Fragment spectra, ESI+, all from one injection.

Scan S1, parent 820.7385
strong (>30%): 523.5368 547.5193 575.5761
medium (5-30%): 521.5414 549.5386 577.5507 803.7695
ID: Best ion formula, uncertain: C51H98NO6+. A better scan would help confirm this. Retention 1639 s.

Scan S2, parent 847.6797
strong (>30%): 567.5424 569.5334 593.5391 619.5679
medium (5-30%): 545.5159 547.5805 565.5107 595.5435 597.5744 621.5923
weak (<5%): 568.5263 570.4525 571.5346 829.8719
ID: Ion formula C53H92NaO6+; adduct and structure open. A better scan would help confirm this. Retention 1579 s.

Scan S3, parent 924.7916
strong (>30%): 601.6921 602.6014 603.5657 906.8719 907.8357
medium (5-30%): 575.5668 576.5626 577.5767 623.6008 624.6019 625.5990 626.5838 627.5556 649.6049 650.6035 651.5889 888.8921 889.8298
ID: Ion formula C59H104NO6+; adduct and structure open. The selected precursor is its M+2 isotope peak. Retention 1631 s.

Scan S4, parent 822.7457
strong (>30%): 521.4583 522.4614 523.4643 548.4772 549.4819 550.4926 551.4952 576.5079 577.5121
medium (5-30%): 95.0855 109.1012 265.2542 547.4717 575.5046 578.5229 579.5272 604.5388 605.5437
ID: Best ion formula, uncertain: C51H98NO6+. The selected precursor is its M+2 isotope peak. Retention 1631 s.

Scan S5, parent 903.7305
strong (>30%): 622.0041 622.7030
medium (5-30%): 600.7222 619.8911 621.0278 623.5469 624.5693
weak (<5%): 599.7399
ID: Best ion formula, uncertain: C57H98NaO6+. The selected precursor is its M+2 isotope peak. Retention 1615 s.

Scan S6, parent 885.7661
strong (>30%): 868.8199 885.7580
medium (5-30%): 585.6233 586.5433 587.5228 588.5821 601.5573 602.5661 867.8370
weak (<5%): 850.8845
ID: Best ion formula, uncertain: C55H101N2O6+. This ion alone may not settle the call. Much of the strong signal is not assigned to this ion. Retention 1610 s.

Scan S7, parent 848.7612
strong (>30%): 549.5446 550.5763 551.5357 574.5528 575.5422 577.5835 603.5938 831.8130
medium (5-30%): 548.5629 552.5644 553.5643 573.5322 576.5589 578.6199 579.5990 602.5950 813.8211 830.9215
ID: Best ion formula, uncertain: C53H100NO6+. The selected precursor is its M+2 isotope peak. Retention 1643 s.

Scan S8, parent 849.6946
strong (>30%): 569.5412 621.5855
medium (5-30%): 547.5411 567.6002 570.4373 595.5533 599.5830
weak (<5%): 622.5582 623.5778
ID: Ion formula C53H94NaO6+; adduct and structure open. A better scan would help confirm this. Retention 1606 s.

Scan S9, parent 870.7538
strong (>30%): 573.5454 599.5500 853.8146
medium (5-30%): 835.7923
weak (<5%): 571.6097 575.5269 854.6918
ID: Ion formula C55H100NO6+; adduct and structure open. Class: Glycerolipids. A better scan would help confirm this. Confidence 0.97. Retention 1606 s.
Peak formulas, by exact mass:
  573.5454 = C35H73O5+
  575.5269 = C34H71O6+

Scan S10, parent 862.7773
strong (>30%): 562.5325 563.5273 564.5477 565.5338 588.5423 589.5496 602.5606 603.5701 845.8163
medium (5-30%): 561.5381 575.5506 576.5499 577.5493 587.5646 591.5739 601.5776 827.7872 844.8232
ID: Best ion formula, uncertain: C54H102NO6+. The selected precursor is its M+2 isotope peak. Retention 1651 s.

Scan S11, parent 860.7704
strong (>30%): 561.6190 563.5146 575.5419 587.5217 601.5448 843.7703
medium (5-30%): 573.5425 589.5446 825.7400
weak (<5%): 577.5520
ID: Best ion formula, uncertain: C54H102NO6+. Retention 1649 s.

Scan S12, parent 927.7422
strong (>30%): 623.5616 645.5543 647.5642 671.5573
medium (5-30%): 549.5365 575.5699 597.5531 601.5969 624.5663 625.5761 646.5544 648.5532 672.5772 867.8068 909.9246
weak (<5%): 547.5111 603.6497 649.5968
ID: Likely formula C59H100O6 ([M+Na]+, ion C59H100NaO6+). A better scan would help confirm this. Confidence 0.90. Retention 1633 s.
Peak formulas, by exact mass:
  547.5111 = C36H67O3+
  625.5761 = C39H77O5+
  647.5642 = C41H75O5+
  671.5573 = C41H76NaO5+

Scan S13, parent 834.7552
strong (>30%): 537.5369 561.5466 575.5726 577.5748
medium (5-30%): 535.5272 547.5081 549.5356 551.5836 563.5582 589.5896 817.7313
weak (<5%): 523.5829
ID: Ion formula C52H100NO6+; adduct and structure open. A better scan would help confirm this. Retention 1655 s.

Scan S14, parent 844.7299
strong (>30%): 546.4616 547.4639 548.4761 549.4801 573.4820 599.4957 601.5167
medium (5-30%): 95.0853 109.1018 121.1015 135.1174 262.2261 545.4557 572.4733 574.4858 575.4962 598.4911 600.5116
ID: Best ion formula, uncertain: C53H96NO6+. The selected precursor is its M+2 isotope peak. Retention 1578 s.

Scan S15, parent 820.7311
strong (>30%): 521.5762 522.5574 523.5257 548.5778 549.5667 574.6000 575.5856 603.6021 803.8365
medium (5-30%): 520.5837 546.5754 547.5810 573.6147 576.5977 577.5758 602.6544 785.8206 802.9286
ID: Best ion formula, uncertain: C51H96NO6+. The selected precursor is its M+2 isotope peak. Retention 1602 s.

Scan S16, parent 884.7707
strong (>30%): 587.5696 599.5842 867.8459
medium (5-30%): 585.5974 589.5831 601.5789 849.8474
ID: Best ion formula, uncertain: C56H102NO6+. Much of the strong signal is not assigned to this ion. Retention 1625 s.

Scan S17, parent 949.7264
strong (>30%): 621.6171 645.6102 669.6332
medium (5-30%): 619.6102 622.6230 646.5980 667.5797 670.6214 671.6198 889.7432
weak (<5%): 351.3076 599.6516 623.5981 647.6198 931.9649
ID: Ion formula C61H98NaO6+; adduct and structure open. Class: Glycerolipids. A better scan would help confirm this. Confidence 0.91. Retention 1595 s.
Peak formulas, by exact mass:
  599.6516 = C43H83+
  621.6171 = C41H81O3+
  671.6198 = C41H83O6+

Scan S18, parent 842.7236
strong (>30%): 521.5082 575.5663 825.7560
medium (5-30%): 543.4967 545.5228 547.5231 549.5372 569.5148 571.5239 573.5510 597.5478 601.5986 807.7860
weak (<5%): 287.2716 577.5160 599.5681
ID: Best ion formula, uncertain: C53H96NO6+. A better scan would help confirm this. Confidence 0.75. Retention 1597 s.
Peak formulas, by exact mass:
  521.5082 = C38H65+
  543.4967 = C33H67O5+
  547.5231 = C40H67+
  569.5148 = C35H69O5+
  597.5478 = C37H73O5+

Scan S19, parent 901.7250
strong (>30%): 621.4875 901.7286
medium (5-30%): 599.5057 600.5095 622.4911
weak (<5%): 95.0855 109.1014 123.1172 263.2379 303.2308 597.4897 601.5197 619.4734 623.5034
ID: Best ion formula, uncertain: C57H98NaO6+. Retention 1613 s.
Peak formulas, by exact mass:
  95.0855 = C7H11+
  263.2379 = C18H31O+
  303.2308 = C18H32NaO2+
  597.4897 = C39H65O4+
  599.5057 = C39H67O4+
  901.7286 = precursor

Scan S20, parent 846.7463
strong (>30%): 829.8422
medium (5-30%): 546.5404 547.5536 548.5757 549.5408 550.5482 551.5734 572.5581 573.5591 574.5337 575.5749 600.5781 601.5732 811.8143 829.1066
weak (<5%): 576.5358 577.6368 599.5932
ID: Ion formula C53H98NO6+; adduct and structure open. The selected precursor is its M+2 isotope peak. Retention 1612 s.

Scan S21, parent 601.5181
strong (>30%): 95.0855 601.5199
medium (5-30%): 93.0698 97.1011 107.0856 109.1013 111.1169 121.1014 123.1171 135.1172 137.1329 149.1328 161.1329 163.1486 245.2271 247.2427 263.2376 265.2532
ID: Likely formula C39H70O5 ([M+H-H2O]+, ion C39H69O4+). Confidence 0.85. Retention 1636 s.
Peak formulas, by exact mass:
  93.0698 = C7H9+
  95.0855 = C7H11+
  97.1011 = C7H13+
  107.0856 = C8H11+
  109.1013 = C8H13+
  111.1169 = C8H15+
  121.1014 = C9H13+
  123.1171 = C9H15+
  135.1172 = C10H15+
  137.1329 = C10H17+
  149.1328 = C11H17+
  161.1329 = C12H17+
  163.1486 = C12H19+
  245.2271 = C18H29+
  247.2427 = C18H31+
  263.2376 = C18H31O+
  265.2532 = C18H33O+
  601.5199 = precursor

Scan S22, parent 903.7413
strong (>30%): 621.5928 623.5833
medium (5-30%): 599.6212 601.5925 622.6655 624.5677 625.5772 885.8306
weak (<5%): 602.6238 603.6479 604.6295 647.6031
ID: Best ion formula, uncertain: C57H100NaO6+. A better scan would help confirm this. Retention 1643 s.

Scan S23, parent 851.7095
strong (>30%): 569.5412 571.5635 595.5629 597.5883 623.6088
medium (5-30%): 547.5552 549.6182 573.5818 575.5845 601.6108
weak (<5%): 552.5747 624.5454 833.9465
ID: Ion formula C53H96NaO6+; adduct and structure open. A better scan would help confirm this. Retention 1635 s.

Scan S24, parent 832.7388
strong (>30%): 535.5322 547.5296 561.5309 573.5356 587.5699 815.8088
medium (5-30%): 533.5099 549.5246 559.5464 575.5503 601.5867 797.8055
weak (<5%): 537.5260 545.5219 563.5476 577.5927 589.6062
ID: Best ion formula, uncertain: C52H98NO6+. A better scan would help confirm this. Retention 1621 s.

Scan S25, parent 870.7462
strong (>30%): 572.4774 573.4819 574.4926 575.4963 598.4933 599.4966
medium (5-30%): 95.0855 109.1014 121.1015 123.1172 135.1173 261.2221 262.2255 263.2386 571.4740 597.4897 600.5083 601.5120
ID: Best ion formula, uncertain: C55H98NO6+. The selected precursor is its M+2 isotope peak. Retention 1582 s.

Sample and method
Sample origin: Homo sapiens
Instrument: LTQ Velos ETD
Clinical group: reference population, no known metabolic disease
Material: blood plasma
Method: LC-MS/MS lipidomics positive mode
Dataset: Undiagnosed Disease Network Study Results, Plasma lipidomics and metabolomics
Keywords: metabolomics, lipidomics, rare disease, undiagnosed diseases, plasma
